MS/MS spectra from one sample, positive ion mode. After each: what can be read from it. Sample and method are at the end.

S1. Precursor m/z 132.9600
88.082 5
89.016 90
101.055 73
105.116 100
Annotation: Likely inorganic or metal-containing ion. A better scan would help confirm this. RT = 11.1 min

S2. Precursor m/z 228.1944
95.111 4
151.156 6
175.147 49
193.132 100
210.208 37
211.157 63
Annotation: Best ion formula, uncertain: C13H26NO2+. A better scan would help confirm this. Some main peaks are unassigned, so the spectrum may be mixed. RT = 11.1 min

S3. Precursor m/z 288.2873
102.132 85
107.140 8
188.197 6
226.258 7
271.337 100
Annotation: Best ion formula, uncertain: C17H38NO2+. A better scan would help confirm this. Some main peaks are unassigned, so the spectrum may be mixed. RT = 11.1 min

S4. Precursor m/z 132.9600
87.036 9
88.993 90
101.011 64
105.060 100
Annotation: Likely inorganic or metal-containing ion. A better scan would help confirm this. RT = 11.1 min

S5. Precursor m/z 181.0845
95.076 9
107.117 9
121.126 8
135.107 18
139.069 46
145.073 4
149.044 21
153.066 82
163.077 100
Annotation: Best ion formula, uncertain: C10H13O3+. A better scan would help confirm this. Some main peaks are unassigned, so the spectrum may be mixed. RT = 11.1 min

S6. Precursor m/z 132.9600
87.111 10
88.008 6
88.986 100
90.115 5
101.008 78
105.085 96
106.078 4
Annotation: Likely inorganic or metal-containing ion. A better scan would help confirm this. RT = 11.1 min

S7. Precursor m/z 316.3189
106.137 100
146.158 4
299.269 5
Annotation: Best ion formula, uncertain: C19H42NO2+. A better scan would help confirm this. Some main peaks are unassigned, so the spectrum may be mixed. RT = 11.2 min

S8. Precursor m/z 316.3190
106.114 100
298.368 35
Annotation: Best ion formula, uncertain: C19H42NO2+. A better scan would help confirm this. Some main peaks are unassigned, so the spectrum may be mixed. RT = 11.2 min

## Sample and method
Species: Homo sapiens
Instrument: LTQ Orbitrap Velos (Thermo Scientific)
Study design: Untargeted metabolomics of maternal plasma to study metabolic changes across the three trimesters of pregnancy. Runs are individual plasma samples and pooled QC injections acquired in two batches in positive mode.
Material: maternal plasma
Project: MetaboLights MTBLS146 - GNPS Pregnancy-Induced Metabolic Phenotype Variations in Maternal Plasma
